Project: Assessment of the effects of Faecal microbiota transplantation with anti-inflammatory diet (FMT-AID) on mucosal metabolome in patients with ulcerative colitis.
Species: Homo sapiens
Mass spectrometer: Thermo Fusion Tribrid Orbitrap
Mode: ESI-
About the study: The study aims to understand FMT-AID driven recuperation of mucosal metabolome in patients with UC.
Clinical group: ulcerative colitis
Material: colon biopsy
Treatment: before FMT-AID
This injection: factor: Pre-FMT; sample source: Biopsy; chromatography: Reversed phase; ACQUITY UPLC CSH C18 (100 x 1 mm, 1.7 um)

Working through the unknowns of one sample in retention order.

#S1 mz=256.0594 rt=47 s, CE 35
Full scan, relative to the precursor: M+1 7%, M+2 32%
<mz>59.0136</mz><i>76</i> (C2H3O2-);<mz>78.9589</mz><i>25</i> (CClO2-);<mz>80.9745</mz><i>25</i> (CH2ClO2-);<mz>100.0400</mz><i>43</i> (C4H6NO2-);<mz>101.0241</mz><i>47</i> (C4H5O3-);<mz>119.0347</mz><i>54</i> (C4H7O4-);<mz>124.0070</mz><i>57</i>;<mz>127.8700</mz><i>35</i>;<mz>219.8461</mz><i>100</i>;<mz>256.0589</mz><i>23</i> (C8H15ClNO6- precursor)
Call: C8H15ClNO6-; most likely C8H15NO6 as [M+Cl]-. No structure assigned. Likely class: Organooxygen compounds.
Structure candidates for C8H15NO6 [M+Cl]-, most likely first: N-acetylglucosamine, CC(=O)NC1C(O)OC(CO)C(O)C1O: 14% | N-Acetyl-D-Mannosamine, CC(=O)NC(C=O)C(O)C(O)C(O)CO: 8% | CN(C=O)C1C(O)OC(CO)C(O)C1O: 5% | other: 73%

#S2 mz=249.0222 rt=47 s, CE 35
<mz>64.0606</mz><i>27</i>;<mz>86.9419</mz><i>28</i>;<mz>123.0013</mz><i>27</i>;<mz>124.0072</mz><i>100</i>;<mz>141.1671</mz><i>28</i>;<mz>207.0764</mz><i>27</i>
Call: Tentative composition C4H13N2O6S2-. This scan alone may not settle the call. Some main peaks are unassigned, so the spectrum may be mixed.

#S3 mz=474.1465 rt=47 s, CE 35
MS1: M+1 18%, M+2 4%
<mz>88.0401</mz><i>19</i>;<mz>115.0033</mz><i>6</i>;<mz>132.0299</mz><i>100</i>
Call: No formula scored well. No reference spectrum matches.
